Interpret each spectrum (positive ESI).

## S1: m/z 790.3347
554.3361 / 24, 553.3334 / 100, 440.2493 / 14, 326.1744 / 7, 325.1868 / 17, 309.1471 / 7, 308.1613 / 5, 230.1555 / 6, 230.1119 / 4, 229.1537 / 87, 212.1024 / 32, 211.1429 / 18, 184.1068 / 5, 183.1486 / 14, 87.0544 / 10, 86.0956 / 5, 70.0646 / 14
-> Low-mass fragments fit 87.0544 C3H7N2O+, 86.0956 C5H12N+, 70.0646 C4H8N+. It comes off at 8.3 min.

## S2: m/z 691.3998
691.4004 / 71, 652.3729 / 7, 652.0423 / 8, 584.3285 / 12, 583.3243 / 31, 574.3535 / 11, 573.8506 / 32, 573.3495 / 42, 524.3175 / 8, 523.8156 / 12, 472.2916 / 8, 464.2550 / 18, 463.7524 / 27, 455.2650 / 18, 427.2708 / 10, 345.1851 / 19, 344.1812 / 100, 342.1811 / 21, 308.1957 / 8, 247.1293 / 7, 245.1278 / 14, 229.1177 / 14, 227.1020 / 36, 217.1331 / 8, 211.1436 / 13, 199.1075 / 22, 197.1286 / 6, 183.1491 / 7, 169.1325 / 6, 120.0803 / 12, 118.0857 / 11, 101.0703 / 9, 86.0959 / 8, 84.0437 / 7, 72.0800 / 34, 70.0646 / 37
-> Low-mass fragments fit 120.0803 C8H10N+, 118.0857 C5H12NO2+, 101.0703 C4H9N2O+, 86.0959 C5H12N+, 84.0437 C4H6NO+, 72.0800 C4H10N+, 70.0646 C4H8N+. Possible markers: 70.0646 (proline immonium). It comes off at 8.1 min.

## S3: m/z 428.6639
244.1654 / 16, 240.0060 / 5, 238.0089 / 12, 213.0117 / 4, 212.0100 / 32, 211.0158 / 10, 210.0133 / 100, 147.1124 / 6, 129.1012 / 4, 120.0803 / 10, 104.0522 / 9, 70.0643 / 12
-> Low-mass fragments fit 120.0803 C8H10N+, 70.0643 C4H8N+. It comes off at 8.2 min.

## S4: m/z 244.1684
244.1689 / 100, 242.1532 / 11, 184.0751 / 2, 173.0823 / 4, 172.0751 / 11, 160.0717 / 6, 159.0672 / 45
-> [M+H]+ of C16H21NO, probably HHQ, CCCCCCCc1cc(=O)c2ccccc2[nH]1. Confidence 0.86. It comes off at 8.7 min.
Assigned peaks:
  244.1689 C16H22NO+ (precursor)
  172.0751 C11H10NO+ (*CCc1cc(=O)c2ccccc2[nH]1)
  159.0672 C10H9NO+•
Candidates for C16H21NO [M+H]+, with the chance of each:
  HHQ, CCCCCCCc1cc(=O)c2ccccc2[nH]1 86%
  none of these 14%

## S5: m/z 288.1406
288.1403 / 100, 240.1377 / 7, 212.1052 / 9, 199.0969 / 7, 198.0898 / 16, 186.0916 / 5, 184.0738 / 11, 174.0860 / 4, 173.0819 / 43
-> Ranked ion formulas (unconfirmed): C17H22NOS+ (70% of fragment height). Top candidate: [M+H]+ of C17H21NOS. If C17H22NOS+: fragments: 240.1377 C16H18NO+, 212.1052 C14H14NO+, 198.0898 C13H12NO+, 186.0916 C12H12NO+. Mass differences fit CH4S to 240.1377. It comes off at 8.3 min.

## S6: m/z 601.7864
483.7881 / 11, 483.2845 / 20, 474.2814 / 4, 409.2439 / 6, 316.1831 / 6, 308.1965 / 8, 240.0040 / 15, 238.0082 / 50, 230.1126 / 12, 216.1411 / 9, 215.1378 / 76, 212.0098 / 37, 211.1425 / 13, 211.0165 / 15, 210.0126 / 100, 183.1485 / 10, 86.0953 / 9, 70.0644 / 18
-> Low-mass fragments fit 86.0953 C5H12N+, 70.0644 C4H8N+. Possible markers: 70.0644 (proline immonium). It comes off at 8.4 min.

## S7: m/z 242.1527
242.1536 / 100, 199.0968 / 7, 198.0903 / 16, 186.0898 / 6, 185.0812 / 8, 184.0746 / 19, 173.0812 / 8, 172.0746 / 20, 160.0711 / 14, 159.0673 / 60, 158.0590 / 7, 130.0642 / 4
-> Ranked ion formulas (unconfirmed): C16H20NO+ (67% of fragment height). Top candidate: [M+H]+ of C16H19NO. If C16H20NO+: fragments: 198.0903 C13H12NO+, 186.0898 C12H12NO+, 184.0746 C12H10NO+, 172.0746 C11H10NO+, 158.0590 C10H8NO+, 130.0642 C9H8N+. Mass differences fit C4H8 to 186.0898. It comes off at 8.4 min.

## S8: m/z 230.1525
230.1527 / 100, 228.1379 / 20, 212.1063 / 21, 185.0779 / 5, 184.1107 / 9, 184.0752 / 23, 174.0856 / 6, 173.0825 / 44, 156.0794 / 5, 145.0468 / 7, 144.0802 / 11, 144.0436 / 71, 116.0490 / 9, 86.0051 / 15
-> Mass differences fit C2H6O to 184.1107. Low-mass fragments fit 156.0794 C11H10N+, 144.0802 C10H10N+, 116.0490 C8H6N+. It comes off at 8.0 min.

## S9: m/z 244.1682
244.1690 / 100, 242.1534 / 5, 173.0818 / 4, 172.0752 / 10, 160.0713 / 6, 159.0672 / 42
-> [M+H]+ of C16H21NO, probably HHQ, CCCCCCCc1cc(=O)c2ccccc2[nH]1. Confidence 0.88. It comes off at 8.7 min.
Assigned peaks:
  244.1690 C16H22NO+ (precursor)
  172.0752 C11H10NO+ (*CCc1cc(=O)c2ccccc2[nH]1)
  159.0672 C10H9NO+•
Candidates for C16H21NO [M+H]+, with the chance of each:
  HHQ, CCCCCCCc1cc(=O)c2ccccc2[nH]1 88%
  none of these 12%

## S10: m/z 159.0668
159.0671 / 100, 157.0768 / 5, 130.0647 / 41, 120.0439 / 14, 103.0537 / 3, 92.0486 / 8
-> Low-mass fragments fit 130.0647 C9H8N+, 103.0537 C8H7+, 92.0486 C6H6N+. Possible markers: 130.0647 (indole methylene). It comes off at 8.4 min.

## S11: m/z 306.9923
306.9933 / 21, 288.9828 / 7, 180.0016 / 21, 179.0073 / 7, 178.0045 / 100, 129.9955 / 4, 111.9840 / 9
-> [M+H]+ of C13H7ClN2O3S; a weak lead is O=C(O)c1csc(C(=O)c2c[nH]c3ccc(Cl)cc23)n1 or something close to it. Confidence 0.50. It comes off at 8.6 min.
Assigned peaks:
  306.9933 C13H8ClN2O3S+ (precursor)
  288.9828 C13H6ClN2O2S+
  178.0045 C9H5ClNO+
  129.9955 C4H4NO2S+
  111.9840 C4H2NOS+
Candidates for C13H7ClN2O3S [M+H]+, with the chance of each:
  O=C(O)c1csc(C(=O)c2c[nH]c3ccc(Cl)cc23)n1 35%
  O=C(O)c1csc(C(=O)c2c[nH]c3cccc(Cl)c23)n1 (in silico) 6%
  O=C(O)c1csc(C(=O)c2c[nH]c3c(Cl)cccc23)n1 (in silico) 4%
  none of these 55%

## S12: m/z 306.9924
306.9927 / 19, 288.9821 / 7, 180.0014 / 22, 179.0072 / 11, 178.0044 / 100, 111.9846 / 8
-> [M+H]+ of C13H7ClN2O3S; a weak lead is O=C(O)c1csc(C(=O)c2c[nH]c3ccc(Cl)cc23)n1 or something close to it. Confidence 0.50. It comes off at 8.6 min.
Assigned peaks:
  306.9927 C13H8ClN2O3S+ (precursor)
  288.9821 C13H6ClN2O2S+
  178.0044 C9H5ClNO+
  111.9846 C4H2NOS+
Candidates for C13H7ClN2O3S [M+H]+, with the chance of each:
  O=C(O)c1csc(C(=O)c2c[nH]c3ccc(Cl)cc23)n1 35%
  O=C(O)c1csc(C(=O)c2c[nH]c3cccc(Cl)c23)n1 (in silico) 6%
  O=C(O)c1csc(C(=O)c2c[nH]c3c(Cl)cccc23)n1 (in silico) 4%
  none of these 55%

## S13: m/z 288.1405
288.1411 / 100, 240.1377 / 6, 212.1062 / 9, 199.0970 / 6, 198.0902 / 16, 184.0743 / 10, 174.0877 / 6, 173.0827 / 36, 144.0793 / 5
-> Ranked ion formulas (unconfirmed): C17H22NOS+ (81% of fragment height). Top candidate: [M+H]+ of C17H21NOS. If C17H22NOS+: main product ions: 240.1377 C16H18NO+, 212.1062 C14H14NO+, 198.0902 C13H12NO+, 184.0743 C12H10NO+, 144.0793 C10H10N+. Mass differences fit CH4S to 240.1377. It comes off at 8.3 min.

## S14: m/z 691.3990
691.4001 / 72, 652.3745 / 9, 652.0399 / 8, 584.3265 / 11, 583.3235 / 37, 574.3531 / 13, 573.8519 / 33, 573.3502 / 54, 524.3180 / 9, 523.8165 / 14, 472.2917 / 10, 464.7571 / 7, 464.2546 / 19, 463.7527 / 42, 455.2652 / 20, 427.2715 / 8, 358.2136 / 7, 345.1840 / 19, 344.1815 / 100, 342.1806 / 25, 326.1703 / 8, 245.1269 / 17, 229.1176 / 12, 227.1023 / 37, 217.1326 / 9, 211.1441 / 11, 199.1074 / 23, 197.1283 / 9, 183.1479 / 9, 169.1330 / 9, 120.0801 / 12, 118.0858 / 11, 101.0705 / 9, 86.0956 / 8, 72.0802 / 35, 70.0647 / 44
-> Low-mass fragments fit 120.0801 C8H10N+, 118.0858 C5H12NO2+, 101.0705 C4H9N2O+, 86.0956 C5H12N+, 72.0802 C4H10N+, 70.0647 C4H8N+. Possible markers: 70.0647 (proline immonium). It comes off at 8.0 min.

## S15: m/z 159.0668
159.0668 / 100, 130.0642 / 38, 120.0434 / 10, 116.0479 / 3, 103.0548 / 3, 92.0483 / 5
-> Low-mass fragments fit 130.0642 C9H8N+, 92.0483 C6H6N+. Possible markers: 130.0642 (indole methylene). It comes off at 8.4 min.

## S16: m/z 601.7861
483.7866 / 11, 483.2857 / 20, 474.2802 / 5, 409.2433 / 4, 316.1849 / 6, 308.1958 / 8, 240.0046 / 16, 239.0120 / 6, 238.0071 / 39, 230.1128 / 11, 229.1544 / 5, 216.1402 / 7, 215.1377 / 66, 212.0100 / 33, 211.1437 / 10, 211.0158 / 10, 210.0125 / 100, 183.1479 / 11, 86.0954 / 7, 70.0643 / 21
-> Low-mass fragments fit 86.0954 C5H12N+, 70.0643 C4H8N+. Possible markers: 70.0643 (proline immonium). It comes off at 8.5 min.

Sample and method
Source: Burkholderia
MS platform: impact
Sample: time: 48 h; extract: solid-phase extraction; medium: LB
Title: Burkholderia trimethoprim LB
Accession: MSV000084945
